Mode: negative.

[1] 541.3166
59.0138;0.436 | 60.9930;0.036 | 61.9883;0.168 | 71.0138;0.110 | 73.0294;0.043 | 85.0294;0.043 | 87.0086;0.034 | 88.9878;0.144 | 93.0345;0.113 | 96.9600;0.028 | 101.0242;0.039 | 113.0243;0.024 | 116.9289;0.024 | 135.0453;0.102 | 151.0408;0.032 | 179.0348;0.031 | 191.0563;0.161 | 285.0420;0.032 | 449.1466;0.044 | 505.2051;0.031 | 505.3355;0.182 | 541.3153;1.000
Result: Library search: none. No confident formula. Fragments with one fitting formula: 113.0243 C5H5O3-, 101.0242 C4H5O3-, 93.0345 C6H5O-, 87.0086 C3H3O3-, 85.0294 C4H5O2-, 73.0294 C3H5O2-, 71.0138 C3H3O2-, 59.0138 C2H3O2-. Energy setting: 27.5.

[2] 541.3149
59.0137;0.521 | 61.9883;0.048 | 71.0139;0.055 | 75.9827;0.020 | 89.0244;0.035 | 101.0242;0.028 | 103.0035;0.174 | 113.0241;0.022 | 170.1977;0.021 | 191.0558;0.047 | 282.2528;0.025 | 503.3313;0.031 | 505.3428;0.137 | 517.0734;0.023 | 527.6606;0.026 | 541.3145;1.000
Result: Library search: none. Ranked ion formulas (unconfirmed): C32H45O7- (score 0.42, explains 58%). Fragments with one fitting formula: 103.0035 C3H3O4-, 101.0242 C4H5O3-, 89.0244 C3H5O3-, 71.0139 C3H3O2-, 59.0137 C2H3O2-. Energy setting: 27.5.

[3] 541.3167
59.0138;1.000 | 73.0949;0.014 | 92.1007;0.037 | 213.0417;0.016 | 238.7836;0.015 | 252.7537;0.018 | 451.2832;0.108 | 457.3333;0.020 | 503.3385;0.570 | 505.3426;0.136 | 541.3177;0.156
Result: Ion formula probably C32H45O7-. Energy setting: 27.5.
Peak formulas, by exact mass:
  59.0138: C2H3O2-
  541.3177: C32H45O7- (precursor)

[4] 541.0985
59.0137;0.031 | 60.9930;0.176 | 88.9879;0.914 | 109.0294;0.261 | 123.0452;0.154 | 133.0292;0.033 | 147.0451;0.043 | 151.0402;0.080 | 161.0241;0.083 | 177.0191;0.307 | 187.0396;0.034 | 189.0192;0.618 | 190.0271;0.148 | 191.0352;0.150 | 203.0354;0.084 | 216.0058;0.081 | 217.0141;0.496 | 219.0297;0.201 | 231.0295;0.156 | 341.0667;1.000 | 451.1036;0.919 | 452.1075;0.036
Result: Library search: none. Ranked ion formulas (unconfirmed): C26H21O13- (score 0.81, explains 98%). If right, neutral C26H22O13, [M-H]-. If C26H21O13-: main product ions: 451.1036 C24H19O9-, 341.0667 C18H13O7-, 231.0295 C12H7O5-, 219.0297 C11H7O5-, 203.0354 C11H7O4-, 191.0352 C10H7O4-, 177.0191 C9H5O4-, 161.0241 C9H5O3-, 151.0402 C8H7O3-, 147.0451 C9H7O2-, 123.0452 C7H7O2-, 109.0294 C6H5O2-, 88.9879 C2HO4-, 60.9930 CHO3-. Energy setting: 27.5.

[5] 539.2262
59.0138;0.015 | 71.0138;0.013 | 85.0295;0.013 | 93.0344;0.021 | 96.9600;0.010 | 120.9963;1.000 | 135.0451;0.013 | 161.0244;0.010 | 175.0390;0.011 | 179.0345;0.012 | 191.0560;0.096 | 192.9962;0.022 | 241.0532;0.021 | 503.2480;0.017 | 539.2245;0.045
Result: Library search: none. Ranked ion formulas (unconfirmed): C22H39N2O11S- (score 0.08, explains 91%). Energy setting: 27.5.

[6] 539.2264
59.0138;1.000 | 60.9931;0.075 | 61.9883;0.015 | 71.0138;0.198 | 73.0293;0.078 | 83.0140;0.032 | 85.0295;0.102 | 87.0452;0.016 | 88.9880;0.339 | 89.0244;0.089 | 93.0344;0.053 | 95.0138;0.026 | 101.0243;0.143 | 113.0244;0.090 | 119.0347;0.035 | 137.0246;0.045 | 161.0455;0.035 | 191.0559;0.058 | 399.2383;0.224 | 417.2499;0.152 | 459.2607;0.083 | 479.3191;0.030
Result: Ion formula probably C24H40ClO11-. Energy setting: 27.5.
Peak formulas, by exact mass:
  59.0138: C2H3O2-
  60.9931: CHO3-
  71.0138: C3H3O2-
  73.0293: C3H5O2-
  85.0295: C4H5O2-
  88.9880: C2HO4-
  89.0244: C3H5O3-
  93.0344: C6H5O-
  101.0243: C4H5O3-
  113.0244: C5H5O3-
  137.0246: C7H5O3-
  191.0559: C7H11O6-
  399.2383: C21H35O7- (loss of C3H5ClO4)
  417.2499: C21H37O8- (loss of C3H3ClO3)
  459.2607: C23H39O9- (loss of CHClO2)

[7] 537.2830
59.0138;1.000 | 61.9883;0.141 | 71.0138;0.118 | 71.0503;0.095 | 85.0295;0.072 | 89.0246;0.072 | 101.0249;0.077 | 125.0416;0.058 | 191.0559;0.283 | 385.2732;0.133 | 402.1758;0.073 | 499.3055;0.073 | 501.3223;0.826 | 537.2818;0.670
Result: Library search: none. No confident formula. Fragments with one fitting formula: 89.0246 C3H5O3-, 85.0295 C4H5O2-, 71.0503 C4H7O-, 71.0138 C3H3O2-, 59.0138 C2H3O2-. Energy setting: 27.5.

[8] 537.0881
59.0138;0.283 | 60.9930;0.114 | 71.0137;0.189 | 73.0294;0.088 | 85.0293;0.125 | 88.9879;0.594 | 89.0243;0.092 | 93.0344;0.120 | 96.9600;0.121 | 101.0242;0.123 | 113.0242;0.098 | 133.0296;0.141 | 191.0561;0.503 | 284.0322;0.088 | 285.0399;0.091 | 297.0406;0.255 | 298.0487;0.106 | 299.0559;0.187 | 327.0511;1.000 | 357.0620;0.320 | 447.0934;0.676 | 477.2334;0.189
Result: Likely formula C23H22O15 ([M-H]-, ion C23H21O15-). Energy setting: 27.5.
Peak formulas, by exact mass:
  59.0138: C2H3O2-
  60.9930: CHO3-
  71.0137: C3H3O2-
  73.0294: C3H5O2-
  85.0293: C4H5O2-
  88.9879: C2HO4-
  89.0243: C3H5O3-
  93.0344: C6H5O-
  101.0242: C4H5O3-
  113.0242: C5H5O3-
  133.0296: C8H5O2-
  191.0561: C7H11O6-
  285.0399: C15H9O6-
  297.0406: C16H9O6-
  298.0487: C16H10O6-•
  299.0559: C16H11O6-
  327.0511: C17H11O7-
  357.0620: C18H13O8- (loss of C5H8O7)
  447.0934: C21H19O11- (loss of C2H2O4)

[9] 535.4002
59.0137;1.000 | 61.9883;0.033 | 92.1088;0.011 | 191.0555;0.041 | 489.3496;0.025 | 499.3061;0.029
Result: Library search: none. Ranked ion formulas (unconfirmed): C32H55O6- (score 0.66, explains 66%). If C32H55O6-: main product ions: 191.0555 C7H11O6-, 59.0137 C2H3O2-. Energy setting: 27.5.

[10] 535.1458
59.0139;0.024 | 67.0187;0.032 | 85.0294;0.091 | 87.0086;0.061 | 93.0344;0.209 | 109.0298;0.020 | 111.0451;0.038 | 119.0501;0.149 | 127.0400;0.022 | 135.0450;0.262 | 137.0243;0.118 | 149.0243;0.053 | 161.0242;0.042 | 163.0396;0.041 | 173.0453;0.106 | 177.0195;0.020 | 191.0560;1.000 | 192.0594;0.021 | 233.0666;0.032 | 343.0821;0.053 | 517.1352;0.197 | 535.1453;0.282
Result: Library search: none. Ranked ion formulas (unconfirmed): C25H27O13- (score 0.73, explains 98%); C26H23N4O9- (score 0.20, explains 98%). If right, neutral C25H28O13, [M-H]-. If C25H27O13-: main product ions: 517.1352 C25H25O12-, 343.0821 C18H15O7-, 191.0560 C7H11O6-, 173.0453 C7H9O5-, 163.0396 C9H7O3-, 161.0242 C9H5O3-, 149.0243 C8H5O3-, 137.0243 C7H5O3-, 135.0450 C8H7O2-, 119.0501 C8H7O-, 93.0344 C6H5O-, 87.0086 C3H3O3-, 85.0294 C4H5O2-. Mass differences fit H2O to 517.1352. Energy setting: 27.5.

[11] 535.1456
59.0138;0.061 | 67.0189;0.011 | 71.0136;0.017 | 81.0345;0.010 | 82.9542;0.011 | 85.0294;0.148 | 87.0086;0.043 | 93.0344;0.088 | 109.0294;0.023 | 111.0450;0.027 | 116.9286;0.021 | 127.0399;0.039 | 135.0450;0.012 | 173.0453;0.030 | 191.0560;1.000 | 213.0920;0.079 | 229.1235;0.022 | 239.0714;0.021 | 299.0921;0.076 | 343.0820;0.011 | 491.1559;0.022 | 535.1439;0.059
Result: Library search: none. Ranked ion formulas (unconfirmed): C25H27O13- (score 0.84, explains 94%). If right, neutral C25H28O13, [M-H]-. If C25H27O13-: peaks explained: 299.0921 C17H15O5-, 213.0920 C14H13O2-, 191.0560 C7H11O6-, 93.0344 C6H5O-, 87.0086 C3H3O3-, 85.0294 C4H5O2-, 59.0138 C2H3O2-. Energy setting: 27.5.

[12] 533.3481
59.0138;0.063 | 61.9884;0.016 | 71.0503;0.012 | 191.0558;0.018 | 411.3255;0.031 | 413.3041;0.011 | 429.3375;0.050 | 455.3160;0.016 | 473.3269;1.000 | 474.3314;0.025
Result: Ion formula probably C31H49O7-. Energy setting: 27.5.
Peak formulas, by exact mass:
  59.0138: C2H3O2-
  429.3375: C28H45O3- (loss of C3H4O4)
  473.3269: C29H45O5- (loss of C2H4O2)

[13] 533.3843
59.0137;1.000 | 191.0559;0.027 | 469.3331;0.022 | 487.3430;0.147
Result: Ion formula probably C32H53O6-. Energy setting: 27.5.
Peak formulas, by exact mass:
  59.0137: C2H3O2-
  487.3430: C30H47O5- (loss of C2H6O)

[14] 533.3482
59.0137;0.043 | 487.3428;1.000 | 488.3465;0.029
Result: Ion formula C31H49O7-; adduct and structure open. Energy setting: 27.5.
Peak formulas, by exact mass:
  59.0137: C2H3O2-
  487.3428: C30H47O5- (loss of CH2O2)

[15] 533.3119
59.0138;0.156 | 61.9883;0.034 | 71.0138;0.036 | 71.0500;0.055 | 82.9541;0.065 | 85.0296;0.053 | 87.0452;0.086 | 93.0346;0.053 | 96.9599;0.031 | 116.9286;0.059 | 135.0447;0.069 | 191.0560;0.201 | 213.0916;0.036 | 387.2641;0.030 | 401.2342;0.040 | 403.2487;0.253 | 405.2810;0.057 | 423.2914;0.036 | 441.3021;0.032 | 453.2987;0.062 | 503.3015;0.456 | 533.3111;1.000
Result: Ion formula probably C30H45O8-. Energy setting: 27.5.
Peak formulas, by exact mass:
  59.0138: C2H3O2-
  71.0138: C3H3O2-
  71.0500: C4H7O-
  85.0296: C4H5O2-
  87.0452: C4H7O2-
  93.0346: C6H5O-
  135.0447: C8H7O2-
  191.0560: C7H11O6-
  213.0916: C14H13O2-
  401.2342: C24H33O5- (loss of C6H12O3)
  403.2487: C24H35O5- (loss of C6H10O3)
  405.2810: C28H37O2- (loss of C2H8O6)
  423.2914: C28H39O3- (loss of C2H6O5)
  441.3021: C28H41O4- (loss of C2H4O4)
  503.3015: C29H43O7- (loss of CH2O)
  533.3111: C30H45O8- (precursor)

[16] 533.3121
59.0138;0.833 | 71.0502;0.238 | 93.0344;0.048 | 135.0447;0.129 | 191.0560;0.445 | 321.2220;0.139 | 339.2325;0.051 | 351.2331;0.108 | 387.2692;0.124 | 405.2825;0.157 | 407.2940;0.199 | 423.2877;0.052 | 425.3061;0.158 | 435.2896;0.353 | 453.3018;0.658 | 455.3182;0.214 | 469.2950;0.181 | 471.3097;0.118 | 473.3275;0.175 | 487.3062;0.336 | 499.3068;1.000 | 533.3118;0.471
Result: Ion formula probably C30H45O8-. Energy setting: 27.5.
Peak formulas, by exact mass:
  59.0138: C2H3O2-
  71.0502: C4H7O-
  93.0344: C6H5O-
  135.0447: C8H7O2-
  191.0560: C7H11O6-
  321.2220: C23H29O-
  339.2325: C23H31O2- (loss of C7H14O6)
  351.2331: C24H31O2- (loss of C6H14O6)
  387.2692: C28H35O- (loss of C2H10O7)
  407.2940: C28H39O2- (loss of C2H6O6)
  425.3061: C28H41O3- (loss of C2H4O5)
  435.2896: C29H39O3- (loss of CH6O5)
  453.3018: C29H41O4- (loss of CH4O4)
  469.2950: C29H41O5- (loss of CH2O2 + H2O)
  471.3097: C29H43O5- (loss of CH2O3)
  487.3062: C29H43O6- (loss of CH2O2)
  533.3118: C30H45O8- (precursor)

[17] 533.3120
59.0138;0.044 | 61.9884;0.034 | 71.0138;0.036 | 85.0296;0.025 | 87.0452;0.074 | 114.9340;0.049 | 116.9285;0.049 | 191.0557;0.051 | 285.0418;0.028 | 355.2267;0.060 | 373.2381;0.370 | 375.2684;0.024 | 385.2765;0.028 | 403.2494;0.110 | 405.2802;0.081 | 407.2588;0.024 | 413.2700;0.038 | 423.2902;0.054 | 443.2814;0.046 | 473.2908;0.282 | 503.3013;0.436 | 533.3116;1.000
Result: Ion formula probably C30H45O8-. Energy setting: 27.5.
Peak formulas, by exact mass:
  59.0138: C2H3O2-
  71.0138: C3H3O2-
  85.0296: C4H5O2-
  87.0452: C4H7O2-
  191.0557: C7H11O6-
  355.2267: C23H31O3- (loss of C7H14O5)
  373.2381: C23H33O4- (loss of C7H12O4)
  375.2684: C27H35O- (loss of C3H10O7)
  403.2494: C24H35O5- (loss of C6H10O3)
  405.2802: C28H37O2- (loss of C2H8O6)
  407.2588: C27H35O3- (loss of C3H10O5)
  413.2700: C26H37O4- (loss of C4H8O4)
  423.2902: C28H39O3- (loss of C2H6O5)
  443.2814: C27H39O5- (loss of C3H6O3)
  473.2908: C28H41O6- (loss of C2H4O2)
  503.3013: C29H43O7- (loss of CH2O)
  533.3116: C30H45O8- (precursor)

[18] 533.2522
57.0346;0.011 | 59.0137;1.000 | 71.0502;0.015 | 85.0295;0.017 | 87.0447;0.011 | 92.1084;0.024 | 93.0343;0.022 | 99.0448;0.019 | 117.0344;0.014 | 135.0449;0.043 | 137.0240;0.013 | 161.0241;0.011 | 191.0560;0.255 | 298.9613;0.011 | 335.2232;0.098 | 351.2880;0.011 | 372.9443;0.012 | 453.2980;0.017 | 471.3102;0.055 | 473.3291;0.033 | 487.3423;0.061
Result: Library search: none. Ranked ion formulas (unconfirmed): C32H37O7- (score 0.38, explains 73%); C24H41N2O9S- (score 0.16, explains 76%). Fragments with one fitting formula: 59.0137 C2H3O2-. Energy setting: 27.5.

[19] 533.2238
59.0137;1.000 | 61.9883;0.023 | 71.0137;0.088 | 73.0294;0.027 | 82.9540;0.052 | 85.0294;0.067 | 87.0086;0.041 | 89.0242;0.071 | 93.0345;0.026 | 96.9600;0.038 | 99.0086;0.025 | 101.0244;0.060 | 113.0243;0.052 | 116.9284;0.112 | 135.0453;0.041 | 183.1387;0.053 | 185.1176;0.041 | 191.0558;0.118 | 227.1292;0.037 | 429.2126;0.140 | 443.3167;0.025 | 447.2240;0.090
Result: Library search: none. Ranked ion formulas (unconfirmed): C24H37O13- (score 0.77, explains 84%); C25H33N4O9- (score 0.15, explains 84%). If C24H37O13-: fragment formulas: 447.2240 C21H35O10-, 429.2126 C21H33O9-, 191.0558 C7H11O6-, 185.1176 C10H17O3-, 183.1387 C11H19O2-, 135.0453 C8H7O2-, 113.0243 C5H5O3-, 101.0244 C4H5O3-, 89.0242 C3H5O3-, 87.0086 C3H3O3-, 85.0294 C4H5O2-, 71.0137 C3H3O2-, 59.0137 C2H3O2-. Energy setting: 27.5.

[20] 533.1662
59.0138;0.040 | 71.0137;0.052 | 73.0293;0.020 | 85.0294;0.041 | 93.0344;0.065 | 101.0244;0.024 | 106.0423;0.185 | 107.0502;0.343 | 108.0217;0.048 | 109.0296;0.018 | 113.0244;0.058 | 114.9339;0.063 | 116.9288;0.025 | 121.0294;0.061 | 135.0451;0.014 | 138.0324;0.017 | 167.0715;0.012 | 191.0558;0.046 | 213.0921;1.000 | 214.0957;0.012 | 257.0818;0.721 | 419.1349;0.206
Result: Ion formula probably C26H29O12-. Energy setting: 27.5.
Peak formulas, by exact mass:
  59.0138: C2H3O2-
  71.0137: C3H3O2-
  85.0294: C4H5O2-
  93.0344: C6H5O-
  106.0423: C7H6O-•
  107.0502: C7H7O-
  113.0244: C5H5O3-
  121.0294: C7H5O2-
  191.0558: C7H11O6-
  213.0921: C14H13O2-
  257.0818: C15H13O4-
  419.1349: C21H23O9- (loss of C5H6O3)

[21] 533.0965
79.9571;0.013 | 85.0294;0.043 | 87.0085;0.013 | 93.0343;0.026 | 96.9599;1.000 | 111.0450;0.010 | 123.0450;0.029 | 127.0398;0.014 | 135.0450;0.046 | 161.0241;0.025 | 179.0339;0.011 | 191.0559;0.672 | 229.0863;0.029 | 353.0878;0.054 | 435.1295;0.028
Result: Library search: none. Ranked ion formulas (unconfirmed): C21H25O14S- (score 0.16, explains 97%). Energy setting: 27.5.

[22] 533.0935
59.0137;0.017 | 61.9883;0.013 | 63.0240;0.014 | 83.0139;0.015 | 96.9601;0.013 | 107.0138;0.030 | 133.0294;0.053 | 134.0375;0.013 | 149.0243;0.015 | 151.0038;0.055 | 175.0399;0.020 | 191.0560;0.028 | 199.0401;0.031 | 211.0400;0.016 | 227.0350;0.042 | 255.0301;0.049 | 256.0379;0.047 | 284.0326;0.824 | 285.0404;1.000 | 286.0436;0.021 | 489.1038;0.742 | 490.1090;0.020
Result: [M-H]- of C24H22O14; a weak lead is UNII-Y21Y84KXUM, O=C(O)CC(=O)OCC1OC(Oc2c(-c3ccc(O)cc3)oc3cc(O)cc(O)c3c2=O)C(O)C(O)C1O or something close to it. Likely class: Flavonoids. Energy setting: 27.5.
Peak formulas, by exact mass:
  133.0294: C8H5O2-
  227.0350: C13H7O4-
  284.0326: C15H8O6-•
  285.0404: C15H9O6-
  489.1038: C23H21O12- (loss of CO2)
Structure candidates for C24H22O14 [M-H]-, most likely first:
  UNII-Y21Y84KXUM, O=C(O)CC(=O)OCC1OC(Oc2c(-c3ccc(O)cc3)oc3cc(O)cc(O)c3c2=O)C(O)C(O)C1O (0.35)
  O=C(O)CC(=O)OC1C(CO)OC(Oc2c(-c3ccc(O)cc3)oc3cc(O)cc(O)c3c2=O)C(O)C1O (0.08)
  O=C(O)CC(=O)OC1C(O)C(CO)OC(Oc2c(-c3ccc(O)cc3)oc3cc(O)cc(O)c3c2=O)C1O (0.07)
  other (0.50)

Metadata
Source given for the study: Nerium oleander
MS platform: Q Exactive
Study: Reference metabolome of Nerium oleander, several tissues, redundant spectra removed
